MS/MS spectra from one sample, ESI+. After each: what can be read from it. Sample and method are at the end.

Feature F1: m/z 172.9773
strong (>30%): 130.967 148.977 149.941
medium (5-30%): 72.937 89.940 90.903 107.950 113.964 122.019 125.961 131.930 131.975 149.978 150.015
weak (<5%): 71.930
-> Reads as inorganic or metal-containing ion. (p = 0.80). Eluted at 9.3 min.

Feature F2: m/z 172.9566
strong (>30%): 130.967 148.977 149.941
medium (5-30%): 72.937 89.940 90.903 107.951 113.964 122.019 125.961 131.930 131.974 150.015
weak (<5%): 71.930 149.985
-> Reads as inorganic or metal-containing ion. (p = 0.80). Eluted at 9.4 min.

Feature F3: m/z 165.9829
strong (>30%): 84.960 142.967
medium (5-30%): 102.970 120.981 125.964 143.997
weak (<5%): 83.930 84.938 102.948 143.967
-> Reads as inorganic or metal-containing ion. (p = 0.80). Eluted at 9.4 min.

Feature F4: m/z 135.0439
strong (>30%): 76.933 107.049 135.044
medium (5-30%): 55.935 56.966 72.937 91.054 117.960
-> Ion formula C8H7O2+; adduct and structure open. Eluted at 9.8 min.

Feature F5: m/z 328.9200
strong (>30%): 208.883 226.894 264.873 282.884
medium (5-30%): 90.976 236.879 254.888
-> Reads as inorganic or metal-containing ion. (p = 0.80). Eluted at 10.1 min.

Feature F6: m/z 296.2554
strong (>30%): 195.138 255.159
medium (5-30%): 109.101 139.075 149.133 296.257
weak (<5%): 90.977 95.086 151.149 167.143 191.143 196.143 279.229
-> No formula scored well. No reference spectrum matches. Eluted at 10.3 min.

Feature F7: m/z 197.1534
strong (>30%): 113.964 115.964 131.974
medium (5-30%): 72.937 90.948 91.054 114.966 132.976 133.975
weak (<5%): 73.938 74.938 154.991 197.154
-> Reads as inorganic or metal-containing ion. (p = 0.80). Eluted at 10.5 min.

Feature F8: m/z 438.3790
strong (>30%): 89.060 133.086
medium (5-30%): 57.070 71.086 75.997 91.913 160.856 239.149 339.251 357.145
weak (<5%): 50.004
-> Ion C23H52NO6+, likely [M+NH4]+ of C23H48O6; structure open. Class: Organooxygen compounds. (p = 0.86). Eluted at 10.7 min.
Chance of each structure for C23H48O6 [M+NH4]+: 2-[2-[2-[2-(2-tridecoxyethoxy)ethoxy]ethoxy]ethoxy]ethanol, CCCCCCCCCCCCCOCCOCCOCCOCCOCCO: 13% | CCCCCCCCCCCC(C)OCCOCCOCCOCCOCCO (in silico): 8% | CCCCCCCC(CCCCC)OCCOCCOCCOCCOCCO: 3% | other: 76%
Peaks: m/z 239.149 C10H23O6+ loss of C13H29N | m/z 71.086 C5H11+ | m/z 57.070 C4H9+

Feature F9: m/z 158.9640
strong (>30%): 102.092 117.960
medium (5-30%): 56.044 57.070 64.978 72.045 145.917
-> No formula scored well. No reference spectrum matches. Eluted at 12.0 min.

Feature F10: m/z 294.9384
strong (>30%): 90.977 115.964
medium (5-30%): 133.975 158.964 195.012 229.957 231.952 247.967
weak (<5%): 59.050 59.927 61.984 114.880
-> Reads as inorganic or metal-containing ion. (p = 0.80). Eluted at 12.1 min.

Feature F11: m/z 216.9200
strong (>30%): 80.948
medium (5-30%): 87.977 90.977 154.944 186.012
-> Reads as inorganic or metal-containing ion. (p = 0.65). Eluted at 12.8 min.

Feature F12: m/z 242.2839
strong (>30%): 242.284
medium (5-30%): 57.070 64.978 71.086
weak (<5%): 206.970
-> Ion formula C16H36N+; adduct and structure open. Eluted at 13.8 min.

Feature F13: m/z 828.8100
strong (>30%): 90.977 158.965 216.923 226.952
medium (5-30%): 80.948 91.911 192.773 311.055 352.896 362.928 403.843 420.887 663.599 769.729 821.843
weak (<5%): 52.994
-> Probably not a sample metabolite as such: salt cluster ion, C11H11O22ClNa13+. (p = 0.81). Eluted at 13.9 min.

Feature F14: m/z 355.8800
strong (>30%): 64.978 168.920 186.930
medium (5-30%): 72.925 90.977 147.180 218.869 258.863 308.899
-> Reads as inorganic or metal-containing ion. (p = 0.80). Eluted at 14.1 min.

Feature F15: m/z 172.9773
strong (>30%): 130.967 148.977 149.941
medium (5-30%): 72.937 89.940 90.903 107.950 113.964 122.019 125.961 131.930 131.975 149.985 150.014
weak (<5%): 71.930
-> Reads as inorganic or metal-containing ion. (p = 0.80). Eluted at 15.1 min.

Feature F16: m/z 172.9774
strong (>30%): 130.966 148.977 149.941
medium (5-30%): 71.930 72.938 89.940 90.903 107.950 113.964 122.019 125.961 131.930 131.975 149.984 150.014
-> Reads as inorganic or metal-containing ion. (p = 0.80). Eluted at 15.8 min.

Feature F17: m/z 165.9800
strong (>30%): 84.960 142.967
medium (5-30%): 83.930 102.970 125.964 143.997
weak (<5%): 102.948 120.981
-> Reads as inorganic or metal-containing ion. (p = 0.80). Eluted at 15.8 min.

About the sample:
Instrument: Q Exactive
Study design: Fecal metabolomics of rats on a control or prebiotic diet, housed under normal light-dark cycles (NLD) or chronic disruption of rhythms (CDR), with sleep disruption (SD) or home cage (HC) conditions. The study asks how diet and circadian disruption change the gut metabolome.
This injection: run type: blank
Study: ONR Primary - Rat - fecal
